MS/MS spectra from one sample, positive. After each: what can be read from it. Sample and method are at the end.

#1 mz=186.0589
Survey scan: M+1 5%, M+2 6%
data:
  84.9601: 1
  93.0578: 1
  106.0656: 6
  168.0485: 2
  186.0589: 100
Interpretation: Tentative composition C8H12NO2S+. The call may need more than this one scan. (p = 0.78). Eluted at 294 s. Collision energy 30.
Peak formulas, by exact mass: 93.0578 C6H7N+•; 106.0656 C7H8N+ loss of CH4O2S; 168.0485 C8H10NOS+ loss of H2O; 186.0589 C8H12NO2S+ (precursor)

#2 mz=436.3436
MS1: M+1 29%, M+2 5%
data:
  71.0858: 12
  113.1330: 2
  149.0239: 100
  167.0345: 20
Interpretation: C26H46NO4+; most likely C26H42O4 as [M+NH4]+. No structure assigned. Likely class: Benzene and substituted derivatives. (p = 0.93). Eluted at 292 s. Collision energy 30.
Chance of each structure for C26H42O4 [M+NH4]+: Dinonyl phthalate, CCCCCCCCCOC(=O)c1ccccc1C(=O)OCCCCCCCCC 0.11; Octyl decyl phthalate, CCCCCCCCCCOC(=O)c1ccccc1C(=O)OCCCCCCCC 0.05; 1-O-heptyl 2-O-undecyl benzene-1,2-dicarboxylate, CCCCCCCCCCCOC(=O)c1ccccc1C(=O)OCCCCCCC 0.04; bis(2-ethylheptyl) benzene-1,2-dicarboxylate, CCCCCC(CC)COC(=O)c1ccccc1C(=O)OCC(CC)CCCCC 0.03; none of these 0.77
Peak formulas, by exact mass: 71.0858 C5H11+; 149.0239 C8H5O3+; 167.0345 C8H7O4+

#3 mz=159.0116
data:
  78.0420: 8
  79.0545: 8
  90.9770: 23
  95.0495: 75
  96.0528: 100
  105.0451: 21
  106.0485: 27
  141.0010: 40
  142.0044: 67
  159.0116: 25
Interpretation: The ion is C6H7O3S+. Much of the strong signal is not assigned to this ion. The spectrum may be mixed. Eluted at 298 s. Collision energy 30.

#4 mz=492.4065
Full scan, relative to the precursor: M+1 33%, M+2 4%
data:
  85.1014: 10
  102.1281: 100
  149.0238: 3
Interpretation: Tentative composition C30H54NO4+. (p = 0.81). Eluted at 299 s. Collision energy 30.
Peak formulas, by exact mass: 85.1014 C6H13+

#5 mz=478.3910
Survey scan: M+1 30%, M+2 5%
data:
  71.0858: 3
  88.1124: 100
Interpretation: Tentative composition C29H52NO4+. (p = 0.81). Eluted at 295 s. Collision energy 30.
Peak formulas, by exact mass: 88.1124 C5H14N+

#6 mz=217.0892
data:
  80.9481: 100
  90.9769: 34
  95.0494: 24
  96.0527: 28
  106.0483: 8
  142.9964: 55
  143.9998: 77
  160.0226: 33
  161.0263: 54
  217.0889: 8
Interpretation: Precursor loses C4H8 to 161.0263. Fragments with one fitting formula: 95.0494 C6H7O+. Formula: undetermined. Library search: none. Eluted at 302 s. Collision energy 30.

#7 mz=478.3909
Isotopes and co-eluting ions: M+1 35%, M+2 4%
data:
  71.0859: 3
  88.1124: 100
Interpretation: Tentative composition C29H52NO4+. (p = 0.81). Eluted at 303 s. Collision energy 30.
Peak formulas, by exact mass: 88.1124 C5H14N+

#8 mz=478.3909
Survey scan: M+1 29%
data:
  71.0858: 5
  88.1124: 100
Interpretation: Tentative composition C29H52NO4+. (p = 0.81). Eluted at 306 s. Collision energy 30.
Peak formulas, by exact mass: 71.0858 C5H11+; 88.1124 C5H14N+

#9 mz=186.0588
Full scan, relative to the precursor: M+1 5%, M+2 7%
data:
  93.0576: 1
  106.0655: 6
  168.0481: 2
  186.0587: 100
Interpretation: Tentative composition C8H12NO2S+. The call may need more than this one scan. (p = 0.74). Eluted at 299 s. Collision energy 30.
Peak formulas, by exact mass: 93.0576 C6H7N+•; 106.0655 C7H8N+ loss of CH4O2S; 168.0481 C8H10NOS+ loss of H2O; 186.0587 C8H12NO2S+ (precursor)

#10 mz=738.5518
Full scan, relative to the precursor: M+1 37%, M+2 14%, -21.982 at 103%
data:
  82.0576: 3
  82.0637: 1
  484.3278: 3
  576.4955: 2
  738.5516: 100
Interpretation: Probably HexCer 34:1;O3, C40H77NO9, as [M+Na]+. Eluted at 293 s. Collision energy 30.

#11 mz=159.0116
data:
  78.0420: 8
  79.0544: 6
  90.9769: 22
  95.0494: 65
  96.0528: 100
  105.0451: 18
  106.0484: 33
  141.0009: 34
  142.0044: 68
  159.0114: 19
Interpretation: The ion is C6H7O3S+. Much of the strong signal is not assigned to this ion. The spectrum may be mixed. Eluted at 301 s. Collision energy 30.

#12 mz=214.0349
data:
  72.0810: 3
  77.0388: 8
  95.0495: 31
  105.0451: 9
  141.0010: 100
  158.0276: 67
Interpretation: Formula: undetermined. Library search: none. The spectrum may be mixed. Eluted at 292 s. Collision energy 30.

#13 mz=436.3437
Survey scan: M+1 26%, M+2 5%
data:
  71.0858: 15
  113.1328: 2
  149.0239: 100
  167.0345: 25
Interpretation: C26H46NO4+; most likely C26H42O4 as [M+NH4]+. No structure assigned. (p = 0.93). Eluted at 302 s. Collision energy 30.
Chance of each structure for C26H42O4 [M+NH4]+: Dinonyl phthalate, CCCCCCCCCOC(=O)c1ccccc1C(=O)OCCCCCCCCC 0.11; Octyl decyl phthalate, CCCCCCCCCCOC(=O)c1ccccc1C(=O)OCCCCCCCC 0.05; 1-O-heptyl 2-O-undecyl benzene-1,2-dicarboxylate, CCCCCCCCCCCOC(=O)c1ccccc1C(=O)OCCCCCCC 0.04; bis(2-ethylheptyl) benzene-1,2-dicarboxylate, CCCCCC(CC)COC(=O)c1ccccc1C(=O)OCC(CC)CCCCC 0.03; none of these 0.77
Peak formulas, by exact mass: 71.0858 C5H11+; 149.0239 C8H5O3+; 167.0345 C8H7O4+

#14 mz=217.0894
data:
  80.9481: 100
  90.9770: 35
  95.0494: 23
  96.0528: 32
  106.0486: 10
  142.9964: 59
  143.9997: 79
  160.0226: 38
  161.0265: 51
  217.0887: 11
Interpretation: Precursor loses C4H8 to 161.0265. Fragments with one fitting formula: 95.0494 C6H7O+. Formula: undetermined. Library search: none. Eluted at 305 s. Collision energy 30.

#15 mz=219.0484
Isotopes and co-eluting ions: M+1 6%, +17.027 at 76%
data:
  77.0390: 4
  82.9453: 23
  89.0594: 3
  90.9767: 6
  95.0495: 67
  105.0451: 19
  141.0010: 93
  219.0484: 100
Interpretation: Likely Diphenylsulfone, O=S(=O)(c1ccccc1)c1ccccc1 (C12H10O2S, [M+H]+). (p = 0.88). Eluted at 306 s. Collision energy 30.
Chance of each structure for C12H10O2S [M+H]+: Diphenylsulfone, O=S(=O)(c1ccccc1)c1ccccc1 0.88; none of these 0.12
Peak formulas, by exact mass: 95.0495 C6H7O+ loss of C6H4OS; 141.0010 C6H5O2S+ from *S(=O)(=O)c1ccccc1; 219.0484 C12H11O2S+ (precursor)

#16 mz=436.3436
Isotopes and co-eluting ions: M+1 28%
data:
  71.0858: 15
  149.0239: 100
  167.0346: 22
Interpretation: C26H46NO4+; most likely C26H42O4 as [M+NH4]+. No structure assigned. (p = 0.93). Eluted at 305 s. Collision energy 30.
Chance of each structure for C26H42O4 [M+NH4]+: Dinonyl phthalate, CCCCCCCCCOC(=O)c1ccccc1C(=O)OCCCCCCCCC 0.11; Octyl decyl phthalate, CCCCCCCCCCOC(=O)c1ccccc1C(=O)OCCCCCCCC 0.05; 1-O-heptyl 2-O-undecyl benzene-1,2-dicarboxylate, CCCCCCCCCCCOC(=O)c1ccccc1C(=O)OCCCCCCC 0.04; bis(2-ethylheptyl) benzene-1,2-dicarboxylate, CCCCCC(CC)COC(=O)c1ccccc1C(=O)OCC(CC)CCCCC 0.03; none of these 0.77
Peak formulas, by exact mass: 71.0858 C5H11+; 149.0239 C8H5O3+; 167.0346 C8H7O4+

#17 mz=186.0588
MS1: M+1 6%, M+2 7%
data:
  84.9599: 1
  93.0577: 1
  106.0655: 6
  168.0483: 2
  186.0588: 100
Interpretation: Tentative composition C8H12NO2S+. The call may need more than this one scan. (p = 0.77). Eluted at 296 s. Collision energy 30.
Peak formulas, by exact mass: 93.0577 C6H7N+•; 106.0655 C7H8N+ loss of CH4O2S; 168.0483 C8H10NOS+ loss of H2O; 186.0588 C8H12NO2S+ (precursor)

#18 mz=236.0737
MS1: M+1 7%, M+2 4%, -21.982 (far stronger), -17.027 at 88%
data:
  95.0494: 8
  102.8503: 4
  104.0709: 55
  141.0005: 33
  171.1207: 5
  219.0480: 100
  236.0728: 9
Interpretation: Precursor loses NH3 to 219.0480. Fragments with one fitting formula: 104.0709 C4H10NO2+, 95.0494 C6H7O+. Formula: undetermined. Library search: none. Eluted at 305 s. Collision energy 30.

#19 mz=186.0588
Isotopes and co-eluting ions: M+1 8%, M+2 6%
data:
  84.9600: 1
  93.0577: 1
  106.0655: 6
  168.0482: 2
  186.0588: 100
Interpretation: Tentative composition C8H12NO2S+. The call may need more than this one scan. (p = 0.75). Eluted at 304 s. Collision energy 30.
Peak formulas, by exact mass: 93.0577 C6H7N+•; 106.0655 C7H8N+ loss of CH4O2S; 168.0482 C8H10NOS+ loss of H2O; 186.0588 C8H12NO2S+ (precursor)

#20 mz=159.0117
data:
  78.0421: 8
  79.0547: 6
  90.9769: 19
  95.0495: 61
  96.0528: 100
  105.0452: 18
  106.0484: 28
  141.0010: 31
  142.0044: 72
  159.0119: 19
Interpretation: The ion is C6H7O3S+. Much of the strong signal is not assigned to this ion. The spectrum may be mixed. Eluted at 292 s. Collision energy 30.

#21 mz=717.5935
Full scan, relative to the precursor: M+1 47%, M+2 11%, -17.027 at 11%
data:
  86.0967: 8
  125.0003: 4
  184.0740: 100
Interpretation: A weak lead: SM 35:1;O2, C40H82N2O6P, [M]+. (p = 0.54). Eluted at 305 s. Collision energy 30.
Peak formulas, by exact mass: 86.0967 C5H12N+; 125.0003 C2H6O4P+; 184.0740 C5H15NO4P+

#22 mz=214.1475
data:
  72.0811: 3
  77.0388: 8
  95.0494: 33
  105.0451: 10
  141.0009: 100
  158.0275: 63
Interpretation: Formula: undetermined. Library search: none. The spectrum may be mixed. Eluted at 305 s. Collision energy 30.

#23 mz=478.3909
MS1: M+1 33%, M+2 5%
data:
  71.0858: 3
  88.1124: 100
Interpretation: Tentative composition C29H52NO4+. (p = 0.81). Eluted at 292 s. Collision energy 30.
Peak formulas, by exact mass: 88.1124 C5H14N+

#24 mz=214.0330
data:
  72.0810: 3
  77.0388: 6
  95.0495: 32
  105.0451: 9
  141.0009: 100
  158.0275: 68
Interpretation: Formula: undetermined. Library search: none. The spectrum may be mixed. Eluted at 302 s. Collision energy 30.

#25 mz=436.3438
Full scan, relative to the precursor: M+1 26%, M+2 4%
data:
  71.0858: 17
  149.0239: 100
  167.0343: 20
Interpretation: C26H46NO4+; most likely C26H42O4 as [M+NH4]+. No structure assigned. (p = 0.93). Eluted at 297 s. Collision energy 30.
Chance of each structure for C26H42O4 [M+NH4]+: Dinonyl phthalate, CCCCCCCCCOC(=O)c1ccccc1C(=O)OCCCCCCCCC 0.11; Octyl decyl phthalate, CCCCCCCCCCOC(=O)c1ccccc1C(=O)OCCCCCCCC 0.05; 1-O-heptyl 2-O-undecyl benzene-1,2-dicarboxylate, CCCCCCCCCCCOC(=O)c1ccccc1C(=O)OCCCCCCC 0.04; bis(2-ethylheptyl) benzene-1,2-dicarboxylate, CCCCCC(CC)COC(=O)c1ccccc1C(=O)OCC(CC)CCCCC 0.03; none of these 0.77
Peak formulas, by exact mass: 71.0858 C5H11+; 149.0239 C8H5O3+; 167.0343 C8H7O4+

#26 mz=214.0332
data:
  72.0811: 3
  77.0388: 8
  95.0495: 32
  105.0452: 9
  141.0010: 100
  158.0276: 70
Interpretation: Formula: undetermined. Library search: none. The spectrum may be mixed. Eluted at 305 s. Collision energy 30.

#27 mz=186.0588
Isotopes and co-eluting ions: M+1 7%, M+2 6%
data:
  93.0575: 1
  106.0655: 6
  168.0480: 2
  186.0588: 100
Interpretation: Tentative composition C8H12NO2S+. The call may need more than this one scan. (p = 0.74). Eluted at 307 s. Collision energy 30.
Peak formulas, by exact mass: 93.0575 C6H7N+•; 106.0655 C7H8N+ loss of CH4O2S; 168.0480 C8H10NOS+ loss of H2O; 186.0588 C8H12NO2S+ (precursor)

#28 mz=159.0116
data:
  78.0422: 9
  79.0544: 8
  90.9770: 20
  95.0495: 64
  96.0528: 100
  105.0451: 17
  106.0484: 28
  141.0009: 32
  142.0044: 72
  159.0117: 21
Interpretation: The ion is C6H7O3S+. Much of the strong signal is not assigned to this ion. The spectrum may be mixed. Eluted at 295 s. Collision energy 30.

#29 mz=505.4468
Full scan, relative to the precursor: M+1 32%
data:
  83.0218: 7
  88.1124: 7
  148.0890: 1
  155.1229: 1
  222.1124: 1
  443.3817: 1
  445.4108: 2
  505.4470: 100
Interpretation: Fragments with one fitting formula: 88.1124 C5H14N+. Ranked ion formulas (unconfirmed): C28H58N4NaO2+ (68% of fragment height). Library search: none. Eluted at 304 s. Collision energy 30.

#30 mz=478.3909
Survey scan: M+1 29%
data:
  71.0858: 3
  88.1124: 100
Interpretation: Tentative composition C29H52NO4+. (p = 0.81). Eluted at 300 s. Collision energy 30.
Peak formulas, by exact mass: 88.1124 C5H14N+

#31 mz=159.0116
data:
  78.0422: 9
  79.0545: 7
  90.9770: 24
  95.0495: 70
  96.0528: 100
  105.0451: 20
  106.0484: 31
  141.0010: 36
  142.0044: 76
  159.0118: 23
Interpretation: The ion is C6H7O3S+. Much of the strong signal is not assigned to this ion. The spectrum may be mixed. Eluted at 304 s. Collision energy 30.

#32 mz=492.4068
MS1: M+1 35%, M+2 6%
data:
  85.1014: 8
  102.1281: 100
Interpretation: Tentative composition C30H54NO4+. (p = 0.81). Eluted at 294 s. Collision energy 30.
Peak formulas, by exact mass: 85.1014 C6H13+

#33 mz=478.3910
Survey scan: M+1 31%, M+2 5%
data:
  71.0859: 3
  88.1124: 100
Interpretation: Tentative composition C29H52NO4+. (p = 0.81). Eluted at 298 s. Collision energy 30.
Peak formulas, by exact mass: 88.1124 C5H14N+

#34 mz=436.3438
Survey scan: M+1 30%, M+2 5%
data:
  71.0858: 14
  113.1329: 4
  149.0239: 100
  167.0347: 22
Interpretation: C26H46NO4+; most likely C26H42O4 as [M+NH4]+. No structure assigned. (p = 0.93). Eluted at 295 s. Collision energy 30.
Chance of each structure for C26H42O4 [M+NH4]+: Dinonyl phthalate, CCCCCCCCCOC(=O)c1ccccc1C(=O)OCCCCCCCCC 0.11; Octyl decyl phthalate, CCCCCCCCCCOC(=O)c1ccccc1C(=O)OCCCCCCCC 0.05; 1-O-heptyl 2-O-undecyl benzene-1,2-dicarboxylate, CCCCCCCCCCCOC(=O)c1ccccc1C(=O)OCCCCCCC 0.04; bis(2-ethylheptyl) benzene-1,2-dicarboxylate, CCCCCC(CC)COC(=O)c1ccccc1C(=O)OCC(CC)CCCCC 0.03; none of these 0.77
Peak formulas, by exact mass: 71.0858 C5H11+; 149.0239 C8H5O3+; 167.0347 C8H7O4+

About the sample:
Sample origin: Homo sapiens
Acquired on: Thermo Q Exactive Plus Orbitrap
Sample: method: CSH, positive mode; material: jejunum lumen supernatant; time: time point 15; factor: Time point 15
Title: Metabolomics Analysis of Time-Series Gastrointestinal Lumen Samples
